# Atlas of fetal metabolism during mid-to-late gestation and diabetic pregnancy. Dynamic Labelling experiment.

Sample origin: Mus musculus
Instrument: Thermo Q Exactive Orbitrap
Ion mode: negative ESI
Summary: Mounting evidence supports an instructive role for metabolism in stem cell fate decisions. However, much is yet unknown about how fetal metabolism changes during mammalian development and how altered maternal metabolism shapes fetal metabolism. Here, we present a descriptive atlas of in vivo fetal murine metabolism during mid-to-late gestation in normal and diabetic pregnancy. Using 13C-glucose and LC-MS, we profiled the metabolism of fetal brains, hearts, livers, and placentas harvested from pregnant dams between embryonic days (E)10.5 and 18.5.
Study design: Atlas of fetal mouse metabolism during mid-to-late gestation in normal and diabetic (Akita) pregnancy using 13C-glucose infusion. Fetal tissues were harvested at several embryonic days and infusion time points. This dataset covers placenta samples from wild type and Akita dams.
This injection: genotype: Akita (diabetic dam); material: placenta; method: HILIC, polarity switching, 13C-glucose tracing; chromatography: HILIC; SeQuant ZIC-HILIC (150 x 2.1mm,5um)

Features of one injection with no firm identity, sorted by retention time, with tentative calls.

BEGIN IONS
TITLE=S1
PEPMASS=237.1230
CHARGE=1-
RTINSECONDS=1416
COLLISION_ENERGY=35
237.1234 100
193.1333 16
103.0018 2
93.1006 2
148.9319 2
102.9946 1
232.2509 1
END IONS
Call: Ion formula probably C12H17N2O3-. This scan alone may not settle the call.

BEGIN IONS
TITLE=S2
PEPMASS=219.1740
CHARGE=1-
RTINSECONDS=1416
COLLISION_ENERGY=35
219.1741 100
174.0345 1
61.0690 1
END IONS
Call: Ion formula probably C15H23O-. This scan alone may not settle the call.

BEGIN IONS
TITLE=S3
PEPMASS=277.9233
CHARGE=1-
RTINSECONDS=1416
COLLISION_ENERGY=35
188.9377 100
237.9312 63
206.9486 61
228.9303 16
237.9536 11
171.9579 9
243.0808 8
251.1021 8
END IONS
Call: Reads as inorganic or metal-containing ion.
